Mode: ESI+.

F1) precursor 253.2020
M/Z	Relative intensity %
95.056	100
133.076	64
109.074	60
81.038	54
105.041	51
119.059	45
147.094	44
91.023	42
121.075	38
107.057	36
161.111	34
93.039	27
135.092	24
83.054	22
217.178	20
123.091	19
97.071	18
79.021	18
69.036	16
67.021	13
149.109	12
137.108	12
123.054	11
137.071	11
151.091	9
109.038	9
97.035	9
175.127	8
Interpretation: Fragments with one fitting formula: 137.108 C8H13N2+, 137.071 C7H9N2O+, 135.092 C8H11N2+. tR 142 s.

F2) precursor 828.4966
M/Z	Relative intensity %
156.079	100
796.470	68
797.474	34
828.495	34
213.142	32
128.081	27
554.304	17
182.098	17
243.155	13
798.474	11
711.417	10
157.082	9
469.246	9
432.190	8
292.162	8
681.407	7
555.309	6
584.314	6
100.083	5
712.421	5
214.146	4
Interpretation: Losses from the precursor: CH4O to 796.470. Fragments with one fitting formula: 128.081 C5H10N3O+. tR 150 s.

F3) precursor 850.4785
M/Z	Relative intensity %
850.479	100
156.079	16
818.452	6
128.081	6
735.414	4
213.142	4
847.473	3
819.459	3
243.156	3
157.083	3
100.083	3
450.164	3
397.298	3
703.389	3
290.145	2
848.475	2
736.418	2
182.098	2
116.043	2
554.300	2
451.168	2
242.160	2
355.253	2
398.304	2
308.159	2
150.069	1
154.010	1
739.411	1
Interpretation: Losses from the precursor: CH4O to 818.452. Fragments with one fitting formula: 128.081 C5H10N3O+. tR 153 s.

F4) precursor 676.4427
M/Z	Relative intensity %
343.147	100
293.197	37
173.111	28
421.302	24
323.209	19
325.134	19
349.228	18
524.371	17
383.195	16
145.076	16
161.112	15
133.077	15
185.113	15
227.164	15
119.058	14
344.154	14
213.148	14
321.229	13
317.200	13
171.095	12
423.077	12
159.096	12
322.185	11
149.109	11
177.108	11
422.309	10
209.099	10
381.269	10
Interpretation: Fragments with one fitting formula: 145.076 C9H9N2+. tR 156 s.

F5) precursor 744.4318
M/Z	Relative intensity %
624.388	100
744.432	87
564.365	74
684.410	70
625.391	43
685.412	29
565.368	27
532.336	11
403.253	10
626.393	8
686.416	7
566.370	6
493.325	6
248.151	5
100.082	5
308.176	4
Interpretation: Losses from the precursor: C2H4O2 to 684.410, C6H12O6 to 564.365. tR 173 s.

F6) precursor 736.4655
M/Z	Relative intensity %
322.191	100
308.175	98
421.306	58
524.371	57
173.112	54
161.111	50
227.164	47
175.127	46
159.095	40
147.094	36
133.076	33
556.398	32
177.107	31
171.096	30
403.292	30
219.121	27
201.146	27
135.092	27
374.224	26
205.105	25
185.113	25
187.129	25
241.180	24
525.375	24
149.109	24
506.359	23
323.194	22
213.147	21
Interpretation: Fragments with one fitting formula: 135.092 C8H11N2+, 133.076 C8H9N2+. tR 177 s.

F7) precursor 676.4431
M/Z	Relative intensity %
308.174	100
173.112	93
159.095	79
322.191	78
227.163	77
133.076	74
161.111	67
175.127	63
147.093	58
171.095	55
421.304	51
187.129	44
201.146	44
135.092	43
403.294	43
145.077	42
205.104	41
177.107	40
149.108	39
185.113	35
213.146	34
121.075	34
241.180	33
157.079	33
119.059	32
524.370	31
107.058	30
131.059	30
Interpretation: Fragments with one fitting formula: 135.092 C8H11N2+, 133.076 C8H9N2+. tR 182 s.

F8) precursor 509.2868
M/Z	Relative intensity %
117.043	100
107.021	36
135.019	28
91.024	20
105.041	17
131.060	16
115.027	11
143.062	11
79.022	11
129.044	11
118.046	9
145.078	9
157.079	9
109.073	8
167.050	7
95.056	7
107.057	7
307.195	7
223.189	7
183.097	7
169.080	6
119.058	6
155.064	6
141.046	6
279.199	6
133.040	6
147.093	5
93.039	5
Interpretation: Fragments with one fitting formula: 131.060 C8H7N2+, 129.044 C8H5N2+. tR 212 s.

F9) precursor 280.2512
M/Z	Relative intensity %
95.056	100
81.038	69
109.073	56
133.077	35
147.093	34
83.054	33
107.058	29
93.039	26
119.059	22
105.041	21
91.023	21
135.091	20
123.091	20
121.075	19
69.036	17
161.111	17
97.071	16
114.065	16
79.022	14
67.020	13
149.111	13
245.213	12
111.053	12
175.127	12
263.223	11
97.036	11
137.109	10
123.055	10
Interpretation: Losses from the precursor: NH3 to 263.223, H2O + NH3 to 245.213. Fragments with one fitting formula: 135.091 C8H11N2+. tR 227 s.

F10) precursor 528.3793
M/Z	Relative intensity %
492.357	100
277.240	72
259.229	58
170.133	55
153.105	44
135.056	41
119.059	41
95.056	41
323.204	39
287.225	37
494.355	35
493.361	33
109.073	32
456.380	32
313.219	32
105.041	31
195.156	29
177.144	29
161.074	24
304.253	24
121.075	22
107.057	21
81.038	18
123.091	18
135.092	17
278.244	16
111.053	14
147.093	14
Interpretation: Losses from the precursor: 2 H2O to 492.357. Fragments with one fitting formula: 135.092 C8H11N2+. tR 234 s.

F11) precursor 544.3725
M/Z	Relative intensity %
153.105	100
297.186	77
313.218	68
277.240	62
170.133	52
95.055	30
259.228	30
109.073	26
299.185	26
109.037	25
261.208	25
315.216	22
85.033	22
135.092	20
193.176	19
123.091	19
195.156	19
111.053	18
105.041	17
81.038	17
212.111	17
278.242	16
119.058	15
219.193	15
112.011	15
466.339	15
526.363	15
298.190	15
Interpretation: Fragments with one fitting formula: 135.092 C8H11N2+. tR 249 s.

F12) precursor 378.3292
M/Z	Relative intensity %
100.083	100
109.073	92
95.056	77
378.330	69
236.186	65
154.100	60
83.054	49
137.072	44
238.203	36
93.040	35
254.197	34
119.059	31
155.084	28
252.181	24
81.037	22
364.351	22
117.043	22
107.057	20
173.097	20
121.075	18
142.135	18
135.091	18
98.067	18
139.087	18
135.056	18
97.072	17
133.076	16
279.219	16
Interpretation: Fragments with one fitting formula: 139.087 C7H11N2O+, 137.072 C7H9N2O+, 135.091 C8H11N2+, 133.076 C8H9N2+. tR 252 s.

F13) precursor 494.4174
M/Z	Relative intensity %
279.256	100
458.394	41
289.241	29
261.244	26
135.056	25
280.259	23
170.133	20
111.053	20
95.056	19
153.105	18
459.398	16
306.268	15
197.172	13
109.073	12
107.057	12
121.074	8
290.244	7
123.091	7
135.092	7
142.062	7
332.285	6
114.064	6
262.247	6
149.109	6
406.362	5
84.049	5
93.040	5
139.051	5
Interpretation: Losses from the precursor: 2 H2O to 458.394. Fragments with one fitting formula: 135.092 C8H11N2+. tR 260 s.

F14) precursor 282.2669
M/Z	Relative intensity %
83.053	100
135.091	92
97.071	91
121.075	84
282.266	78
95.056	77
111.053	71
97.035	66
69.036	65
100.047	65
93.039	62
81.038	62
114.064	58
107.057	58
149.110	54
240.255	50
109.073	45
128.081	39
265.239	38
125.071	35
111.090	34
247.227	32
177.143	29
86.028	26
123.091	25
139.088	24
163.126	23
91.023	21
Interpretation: Losses from the precursor: C2H2O to 240.255. tR 263 s.

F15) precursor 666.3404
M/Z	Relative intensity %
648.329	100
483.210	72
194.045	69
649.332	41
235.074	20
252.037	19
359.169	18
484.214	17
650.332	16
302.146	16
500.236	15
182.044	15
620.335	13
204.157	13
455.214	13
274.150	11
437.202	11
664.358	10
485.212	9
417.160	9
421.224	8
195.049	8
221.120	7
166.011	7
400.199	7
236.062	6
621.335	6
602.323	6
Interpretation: Losses from the precursor: H2O to 648.329, CH2O2 to 620.335. tR 264 s.

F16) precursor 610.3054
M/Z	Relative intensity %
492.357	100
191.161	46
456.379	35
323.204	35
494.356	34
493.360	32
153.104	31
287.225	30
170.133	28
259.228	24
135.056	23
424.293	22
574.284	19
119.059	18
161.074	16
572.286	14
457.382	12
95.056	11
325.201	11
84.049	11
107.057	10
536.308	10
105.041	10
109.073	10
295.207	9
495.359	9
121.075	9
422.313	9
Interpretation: Losses from the precursor: 2 H2O to 574.284. tR 265 s.

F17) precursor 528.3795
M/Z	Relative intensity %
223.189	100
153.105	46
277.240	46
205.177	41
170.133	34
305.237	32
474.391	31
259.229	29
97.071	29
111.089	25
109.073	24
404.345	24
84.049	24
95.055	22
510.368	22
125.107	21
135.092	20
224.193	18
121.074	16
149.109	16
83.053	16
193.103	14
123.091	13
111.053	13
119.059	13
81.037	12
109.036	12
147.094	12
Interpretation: Losses from the precursor: H2O to 510.368. Fragments with one fitting formula: 135.092 C8H11N2+, 125.107 C7H13N2+, 123.091 C7H11N2+. tR 270 s.

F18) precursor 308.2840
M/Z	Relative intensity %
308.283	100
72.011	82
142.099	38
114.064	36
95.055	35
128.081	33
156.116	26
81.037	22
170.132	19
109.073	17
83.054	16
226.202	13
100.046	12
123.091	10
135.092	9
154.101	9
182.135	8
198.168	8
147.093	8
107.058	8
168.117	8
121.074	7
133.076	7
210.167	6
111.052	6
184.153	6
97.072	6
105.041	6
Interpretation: Unassigned. tR 271 s.

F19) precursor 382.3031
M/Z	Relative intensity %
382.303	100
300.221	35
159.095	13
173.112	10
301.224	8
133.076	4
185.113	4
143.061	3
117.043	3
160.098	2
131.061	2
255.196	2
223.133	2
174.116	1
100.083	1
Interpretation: Fragments with one fitting formula: 133.076 C8H9N2+, 131.061 C8H7N2+. tR 278 s.

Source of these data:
Source: Moorena bouillonii
Instrument: impact HD
Extract: dichloromethane-methanol (2:1)
Latitude and longitude as deposited: 13.44 N, 144.64 E
Shrimp association: nonshrimp
Setting: Guam
Material: cyanobacterial biomass
Data set: Moorena bouillonii extracts
